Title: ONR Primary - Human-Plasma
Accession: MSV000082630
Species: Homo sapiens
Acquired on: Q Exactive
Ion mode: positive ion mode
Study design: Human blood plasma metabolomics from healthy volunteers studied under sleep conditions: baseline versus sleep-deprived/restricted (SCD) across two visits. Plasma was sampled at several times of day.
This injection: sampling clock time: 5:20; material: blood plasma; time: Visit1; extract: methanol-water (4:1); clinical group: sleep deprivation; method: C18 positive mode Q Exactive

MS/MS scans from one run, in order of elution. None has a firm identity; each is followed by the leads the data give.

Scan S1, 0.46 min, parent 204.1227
Very strong (> 60 %): m/z 85.0285 [C4H5O2+]
Strong (25–60 %): m/z 116.0705 [C5H10NO2+ (loss of C4H8O2)] / 204.1227 [precursor]
Medium (5–25 %): m/z 60.0812 [C3H10N+] / 70.0654 [C4H8N+] / 72.0810 [C4H10N+] / 98.9753 / 102.0550 [C4H8NO2+] / 130.0498 [C5H8NO3+ (loss of C4H10O)] / 132.0652 [C5H10NO3+ (loss of C4H8O)] / 145.0500 [C6H9O4+ (loss of C3H9N)] / 160.0604 [C6H10NO4+ (loss of C3H8)]
Weak (≤ 5 %): m/z 162.9913
Annotation: Composition C9H18NO4+; not identified further. A better scan would help confirm this. Confidence 0.98.

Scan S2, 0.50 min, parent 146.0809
Very strong (> 60 %): m/z 58.0656 [C3H8N+ (loss of C3H4O3)] / 100.0215 / 100.0757 [C5H10NO+ (loss of CH2O2)] / 102.0549 [C4H8NO2+ (loss of C2H4O)] / 119.0490 / 146.0806 [precursor]
Strong (25–60 %): m/z 56.0499 [C3H6N+ (loss of C3H6O3)] / 84.0443 [C4H6NO+ (loss of C2H6O2)] / 88.0393 [C3H6NO2+ (loss of C3H6O)] / 118.0862 [C5H12NO2+ (loss of CO)] / 122.0192 / 130.0497 [C5H8NO3+ (loss of CH4)]
Medium (5–25 %): m/z 60.0447 [C2H6NO+ (loss of C4H6O2)] / 70.0655 [C4H8N+ (loss of C2H4O3)] / 74.0602 [C3H8NO+ (loss of C3H4O2)] / 84.0808 [C5H10N+ (loss of CH2O3)] / 86.0839 / 86.0965 / 91.0543 / 104.0576 / 116.0709 [C5H10NO2+ (loss of CH2O)] / 118.0651
Annotation: Composition C6H12NO3+; not identified further. Confidence 0.97.

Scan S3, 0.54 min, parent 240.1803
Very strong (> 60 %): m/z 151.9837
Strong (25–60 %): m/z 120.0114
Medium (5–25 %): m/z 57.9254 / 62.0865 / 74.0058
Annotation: Composition C10H26NO5+; not identified further. A better scan would help confirm this.

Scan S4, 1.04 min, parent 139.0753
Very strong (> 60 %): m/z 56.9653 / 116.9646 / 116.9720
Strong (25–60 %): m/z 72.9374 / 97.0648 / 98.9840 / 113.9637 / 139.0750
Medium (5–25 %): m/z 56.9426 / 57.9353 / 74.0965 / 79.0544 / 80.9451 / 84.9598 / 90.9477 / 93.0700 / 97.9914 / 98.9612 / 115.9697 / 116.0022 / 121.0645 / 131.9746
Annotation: Composition C8H11O2+; not identified further. Some main peaks are unassigned, so the spectrum may be mixed.

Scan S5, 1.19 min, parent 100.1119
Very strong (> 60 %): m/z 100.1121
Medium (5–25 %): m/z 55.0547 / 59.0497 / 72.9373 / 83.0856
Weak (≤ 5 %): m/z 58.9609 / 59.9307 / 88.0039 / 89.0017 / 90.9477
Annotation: Composition C6H14N+; not identified further.

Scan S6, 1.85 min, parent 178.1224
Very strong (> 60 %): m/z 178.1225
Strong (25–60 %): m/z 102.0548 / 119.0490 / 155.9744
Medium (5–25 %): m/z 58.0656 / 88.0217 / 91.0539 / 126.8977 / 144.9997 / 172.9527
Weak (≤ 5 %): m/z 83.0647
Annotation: Composition C11H16NO+; not identified further.

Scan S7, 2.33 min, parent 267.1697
Very strong (> 60 %): m/z 69.0450 [C3H5N2+] / 267.1703 [precursor]
Medium (5–25 %): m/z 104.0366 / 117.0930 / 121.1008 [C9H13+] / 199.0277
Annotation: Composition C14H23N2O3+; not identified further. A better scan would help confirm this. Confidence 0.98.

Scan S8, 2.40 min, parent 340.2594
Very strong (> 60 %): m/z 322.2483 [C18H32N3O2+ (loss of H2O)] / 340.2598 [precursor]
Strong (25–60 %): m/z 96.0807 [C6H10N+] / 114.0913 [C6H12NO+] / 209.1648 [C12H21N2O+]
Medium (5–25 %): m/z 113.1072 [C6H13N2+] / 227.1756 [C12H23N2O2+] / 323.2515
Annotation: [M+H]+ of C18H33N3O3, probably O=C1CCCCCNC(=O)CCCCCNC(=O)CCCCCN1. Likely class: Lactams. Confidence 0.75.
Structure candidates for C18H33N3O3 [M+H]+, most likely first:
  O=C1CCCCCNC(=O)CCCCCNC(=O)CCCCCN1, p=75%
  not listed, p=25%

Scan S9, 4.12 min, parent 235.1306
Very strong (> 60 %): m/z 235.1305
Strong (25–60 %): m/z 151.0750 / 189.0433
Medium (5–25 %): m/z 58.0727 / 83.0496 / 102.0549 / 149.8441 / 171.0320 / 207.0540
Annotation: Small ions: 102.0549 C4H8NO2+, 83.0496 C5H7O+. No confident formula. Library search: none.

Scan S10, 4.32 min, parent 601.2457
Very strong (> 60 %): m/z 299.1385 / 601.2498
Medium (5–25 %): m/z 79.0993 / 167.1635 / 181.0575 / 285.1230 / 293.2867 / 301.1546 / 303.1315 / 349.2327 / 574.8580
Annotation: Candidate ion formulas, none certain: C23H41N2O16+ (68% of fragment height). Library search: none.

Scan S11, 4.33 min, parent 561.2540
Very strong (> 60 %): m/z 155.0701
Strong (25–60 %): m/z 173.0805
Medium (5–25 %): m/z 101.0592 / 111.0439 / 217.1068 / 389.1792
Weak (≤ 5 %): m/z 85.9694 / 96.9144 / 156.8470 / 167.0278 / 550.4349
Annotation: Candidate ion formulas, none certain: C26H41O13+ (73% of fragment height). The first would be C26H40O13 as [M+H]+. Assuming C26H41O13+: fragments: 389.1792 C18H29O9+, 217.1068 C10H17O5+, 173.0805 C8H13O4+, 155.0701 C8H11O3+, 111.0439 C6H7O2+, 101.0592 C5H9O2+. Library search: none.

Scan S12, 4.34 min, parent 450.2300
Very strong (> 60 %): m/z 155.0703 [C8H11O3+]
Strong (25–60 %): m/z 173.0811 [C8H13O4+] / 433.2071 [C20H33O10+ (loss of NH3)]
Medium (5–25 %): m/z 111.0441 [C6H7O2+] / 217.1064 [C10H17O5+] / 432.2714 / 438.5230
Annotation: [M+NH4]+ of C20H32O10, probably 1,4,7,14,17,20-hexaoxacyclohexacosane-8,13,21,26-tetrone, O=C1CCCCC(=O)OCCOCCOC(=O)CCCCC(=O)OCCOCCO1. Likely class: Carboxylic acids and derivatives. Confidence 0.71.
Structure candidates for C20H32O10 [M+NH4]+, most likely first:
  1,4,7,14,17,20-hexaoxacyclohexacosane-8,13,21,26-tetrone, O=C1CCCCC(=O)OCCOCCOC(=O)CCCCC(=O)OCCOCCO1, p=71%
  not listed, p=29%

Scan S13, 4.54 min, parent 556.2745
Very strong (> 60 %): m/z 163.0753 [C10H11O2+]
Strong (25–60 %): m/z 123.0438 [C7H7O2+] / 149.0597 [C9H9O2+] / 363.2163 [C21H31O5+]
Medium (5–25 %): m/z 81.0697 [C6H9+] / 130.9458 / 164.2000 / 177.0916 [C11H13O2+] / 299.1976 / 317.2113 [C20H29O3+]
Weak (≤ 5 %): m/z 78.0259 / 150.0028 [C3H4NO6+] / 187.0746 [C12H11O2+]
Annotation: Likely formula C27H38O11 ([M+NH4]+, ion C27H42NO11+). Confidence 0.90.

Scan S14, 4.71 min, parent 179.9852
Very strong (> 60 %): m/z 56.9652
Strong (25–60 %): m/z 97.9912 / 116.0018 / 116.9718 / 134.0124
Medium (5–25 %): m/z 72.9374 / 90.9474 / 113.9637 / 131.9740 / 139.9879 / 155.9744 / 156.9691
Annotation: Reads as inorganic or metal-containing ion. Confidence 0.80.

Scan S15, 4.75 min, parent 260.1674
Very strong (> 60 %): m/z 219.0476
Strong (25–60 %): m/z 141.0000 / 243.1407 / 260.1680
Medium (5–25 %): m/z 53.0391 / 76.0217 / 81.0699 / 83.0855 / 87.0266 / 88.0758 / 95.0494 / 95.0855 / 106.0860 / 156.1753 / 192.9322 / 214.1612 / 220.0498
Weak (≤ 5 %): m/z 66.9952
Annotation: Ion formula probably C13H26NO2S+.

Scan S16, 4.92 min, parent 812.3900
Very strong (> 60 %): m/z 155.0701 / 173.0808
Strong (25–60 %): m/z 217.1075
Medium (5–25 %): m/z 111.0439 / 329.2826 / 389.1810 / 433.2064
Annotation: Small ions: 173.0808 C8H13O4+, 155.0701 C8H11O3+, 111.0439 C6H7O2+. No confident formula. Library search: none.

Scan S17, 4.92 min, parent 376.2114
Very strong (> 60 %): m/z 135.0801 [C9H11O+] / 191.1063 [C12H15O2+] / 209.1173 [C12H17O3+]
Medium (5–25 %): m/z 161.0961 [C11H13O+] / 194.0857 / 358.2807
Annotation: [M+NH4]+ of C21H26O5, probably Bisphenol A (2,3-dihydroxypropyl) glycidyl ether, CC(C)(c1ccc(OCC(O)CO)cc1)c1ccc(OCC2CO2)cc1. Likely class: Benzene and substituted derivatives. Confidence 0.88.
Structure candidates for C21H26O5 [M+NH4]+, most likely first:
  Bisphenol A (2,3-dihydroxypropyl) glycidyl ether, CC(C)(c1ccc(OCC(O)CO)cc1)c1ccc(OCC2CO2)cc1, p=88%
  not listed, p=12%

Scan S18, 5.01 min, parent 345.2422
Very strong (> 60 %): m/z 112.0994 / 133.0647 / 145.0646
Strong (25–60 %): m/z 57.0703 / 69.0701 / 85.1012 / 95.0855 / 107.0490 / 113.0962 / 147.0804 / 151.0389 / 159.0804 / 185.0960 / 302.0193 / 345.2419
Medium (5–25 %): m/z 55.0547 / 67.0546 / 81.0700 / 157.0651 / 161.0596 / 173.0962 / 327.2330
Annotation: Mass differences fit H2O to 327.2330. Small ions: 113.0962 C7H13O+, 107.0490 C7H7O+, 95.0855 C7H11+, 85.1012 C6H13+, 81.0700 C6H9+, 69.0701 C5H9+, 67.0546 C5H7+, 57.0703 C4H9+, 55.0547 C4H7+. No confident formula. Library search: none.

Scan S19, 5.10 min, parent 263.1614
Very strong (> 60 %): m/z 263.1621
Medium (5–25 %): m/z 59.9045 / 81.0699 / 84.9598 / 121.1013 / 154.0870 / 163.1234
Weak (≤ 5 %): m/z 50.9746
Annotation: Composition C14H24NaO3+; not identified further. This ion alone may not settle the call.

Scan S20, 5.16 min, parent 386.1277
Very strong (> 60 %): m/z 386.1278 [precursor]
Strong (25–60 %): m/z 229.1081 [C12H13N4O+] / 230.1156 [C12H14N4O+•]
Medium (5–25 %): m/z 77.0076 / 84.9709 / 182.8773 / 186.1307 / 204.2168 / 231.1234 [C12H15N4O+]
Annotation: Likely formula C18H19N5O3S ([M+H]+, ion C18H20N5O3S+). Confidence 0.82.
Structure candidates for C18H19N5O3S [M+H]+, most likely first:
  Nc1ccc(S(=O)(=O)Nc2nc3ccccc3nc2N2CCOCC2)cc1, p=30%
  not listed, p=70%

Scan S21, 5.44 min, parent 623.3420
Very strong (> 60 %): m/z 255.2103 [C19H27+]
Medium (5–25 %): m/z 147.1166 [C11H15+] / 159.1169 [C12H15+] / 173.1322 [C13H17+] / 256.2133 / 273.2206 [C19H29O+] / 411.2865
Annotation: Ion formula probably C33H51O11+. Confidence 0.80.

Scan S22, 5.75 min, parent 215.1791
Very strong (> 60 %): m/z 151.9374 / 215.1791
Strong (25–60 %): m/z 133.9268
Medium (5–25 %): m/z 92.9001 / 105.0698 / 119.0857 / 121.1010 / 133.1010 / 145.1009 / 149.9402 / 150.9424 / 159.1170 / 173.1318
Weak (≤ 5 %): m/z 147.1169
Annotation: Ion formula probably C16H23+. The call may need more than this one scan. Some main peaks are unassigned, so the spectrum may be mixed.
